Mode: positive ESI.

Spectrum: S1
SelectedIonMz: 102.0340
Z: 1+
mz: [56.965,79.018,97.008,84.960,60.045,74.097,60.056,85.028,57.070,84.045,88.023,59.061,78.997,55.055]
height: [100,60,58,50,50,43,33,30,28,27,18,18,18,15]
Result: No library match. No formula scored well. Eluted at 113 s.

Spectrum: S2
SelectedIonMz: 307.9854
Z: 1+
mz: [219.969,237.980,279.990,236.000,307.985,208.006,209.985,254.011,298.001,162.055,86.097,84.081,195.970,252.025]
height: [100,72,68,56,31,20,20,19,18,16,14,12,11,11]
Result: Probably not a sample metabolite as such: iron adduct ion, FeC11H10NO6+. Estimated probability 0.86. Eluted at 117 s.

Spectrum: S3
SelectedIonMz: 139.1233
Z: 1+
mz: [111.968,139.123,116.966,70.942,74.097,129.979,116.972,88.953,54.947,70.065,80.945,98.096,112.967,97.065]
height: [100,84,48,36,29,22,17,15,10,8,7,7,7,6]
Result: Tentative composition C8H15N2+. The call may need more than this one scan. Much of the strong signal is not assigned to this ion. Eluted at 100 s.

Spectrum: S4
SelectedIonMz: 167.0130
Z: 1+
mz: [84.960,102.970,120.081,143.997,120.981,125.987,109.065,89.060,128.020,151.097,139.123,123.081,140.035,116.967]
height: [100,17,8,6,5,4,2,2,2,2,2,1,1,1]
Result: Likely inorganic or metal-containing ion. Estimated probability 0.80. Eluted at 102 s.

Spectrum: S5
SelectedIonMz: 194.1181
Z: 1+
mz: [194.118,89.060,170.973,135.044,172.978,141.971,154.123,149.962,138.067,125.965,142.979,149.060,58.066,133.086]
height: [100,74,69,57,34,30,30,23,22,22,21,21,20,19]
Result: Tentative composition C11H16NO2+. The call may need more than this one scan. Eluted at 103 s.

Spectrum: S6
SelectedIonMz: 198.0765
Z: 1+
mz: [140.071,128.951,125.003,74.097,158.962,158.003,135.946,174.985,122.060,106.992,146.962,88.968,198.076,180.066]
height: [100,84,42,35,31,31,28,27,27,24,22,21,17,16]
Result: The ion is C9H12NO4+. A better scan would help confirm this. Much of the strong signal is not assigned to this ion. Eluted at 120 s.

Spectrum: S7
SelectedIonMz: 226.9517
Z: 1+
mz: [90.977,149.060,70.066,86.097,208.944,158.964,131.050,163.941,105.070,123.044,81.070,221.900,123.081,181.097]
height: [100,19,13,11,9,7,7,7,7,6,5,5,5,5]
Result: Probably not a sample metabolite as such: salt cluster ion, C3HO4F3Na3+. A better scan would help confirm this. Estimated probability 0.95. Eluted at 112 s.

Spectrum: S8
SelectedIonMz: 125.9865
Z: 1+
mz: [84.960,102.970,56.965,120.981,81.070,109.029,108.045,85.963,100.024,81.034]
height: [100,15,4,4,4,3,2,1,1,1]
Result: Probably not a sample metabolite as such: calcium adduct ion, CaC3H4NO2+. Estimated probability 0.65. Eluted at 104 s.

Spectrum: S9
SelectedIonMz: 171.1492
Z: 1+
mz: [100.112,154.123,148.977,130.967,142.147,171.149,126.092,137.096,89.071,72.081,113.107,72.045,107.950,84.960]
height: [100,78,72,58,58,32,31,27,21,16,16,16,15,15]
annotation: ["C6H14N+","C9H16NO+",null,null,null,"C9H19N2O+ precursor","C7H12NO+",null,"C3H9N2O+","C4H10N+","C6H13N2+","C3H6NO+",null,null]
Result: C9H19N2O+; most likely C9H18N2O as [M+H]+. No structure assigned. Estimated probability 0.78. Eluted at 100 s.

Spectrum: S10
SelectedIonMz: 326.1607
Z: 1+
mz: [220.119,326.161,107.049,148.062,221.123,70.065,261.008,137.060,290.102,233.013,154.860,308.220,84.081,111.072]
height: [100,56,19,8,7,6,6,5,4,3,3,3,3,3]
annotation: ["C10H14N5O+","C17H20N5O2+ precursor","C7H7O+","C6H6N5+",null,"C4H8N+",null,"C8H9O2+",null,null,null,null,null,null]
Result: Tentative composition C17H20N5O2+. Estimated probability 0.67. Eluted at 115 s.
Structure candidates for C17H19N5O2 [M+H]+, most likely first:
- 0.42 4-[[[9-(oxan-2-yl)purin-6-yl]amino]methyl]phenol, Oc1ccc(CNc2ncnc3c2ncn3C2CCCCO2)cc1
- 0.03 2-[[[9-(oxan-2-yl)purin-6-yl]amino]methyl]phenol, Oc1ccccc1CNc1ncnc2c1ncn2C1CCCCO1
- 0.55 something else

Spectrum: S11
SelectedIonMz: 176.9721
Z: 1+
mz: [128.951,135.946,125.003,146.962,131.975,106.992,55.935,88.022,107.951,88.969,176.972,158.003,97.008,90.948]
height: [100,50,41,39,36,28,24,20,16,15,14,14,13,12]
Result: Likely inorganic or metal-containing ion. Estimated probability 0.80. Eluted at 109 s.

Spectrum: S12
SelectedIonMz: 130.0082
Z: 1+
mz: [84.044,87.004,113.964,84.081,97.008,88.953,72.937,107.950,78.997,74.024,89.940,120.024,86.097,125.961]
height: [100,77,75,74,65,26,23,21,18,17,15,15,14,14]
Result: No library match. No formula scored well. Eluted at 119 s.

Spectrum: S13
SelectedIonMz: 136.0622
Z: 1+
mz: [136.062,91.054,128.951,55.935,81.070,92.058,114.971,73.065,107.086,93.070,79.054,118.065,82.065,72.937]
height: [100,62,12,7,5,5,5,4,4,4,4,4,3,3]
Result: Tentative composition C5H6N5+. Eluted at 109 s.

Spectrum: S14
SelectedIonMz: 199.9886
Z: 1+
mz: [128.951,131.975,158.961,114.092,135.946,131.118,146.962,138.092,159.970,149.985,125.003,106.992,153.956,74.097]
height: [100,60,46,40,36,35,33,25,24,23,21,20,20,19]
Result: Likely inorganic or metal-containing ion. Estimated probability 0.80. Eluted at 106 s.

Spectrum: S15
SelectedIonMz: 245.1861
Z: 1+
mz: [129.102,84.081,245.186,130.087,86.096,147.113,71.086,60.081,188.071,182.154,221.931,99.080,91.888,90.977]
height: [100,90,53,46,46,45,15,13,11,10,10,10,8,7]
annotation: ["C6H13N2O+","C5H10N+","C12H25N2O3+ precursor","C6H12NO2+","C5H12N+","C6H15N2O2+","C5H11+","C3H10N+",null,"C11H20NO+",null,"C6H11O+",null,null]
Result: [M+H]+ of C12H24N2O3; a weak lead is 6-amino-2-(hexanoylamino)hexanoic acid, CCCCCC(=O)NC(CCCCN)C(=O)O or something close to it. Estimated probability 0.68. Eluted at 98 s.
Structure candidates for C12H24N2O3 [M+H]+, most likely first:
- 0.46 6-amino-2-(hexanoylamino)hexanoic acid, CCCCCC(=O)NC(CCCCN)C(=O)O
- 0.03 CCC(C)CC(=O)NC(CCCCN)C(=O)O (in silico)
- 0.51 something else
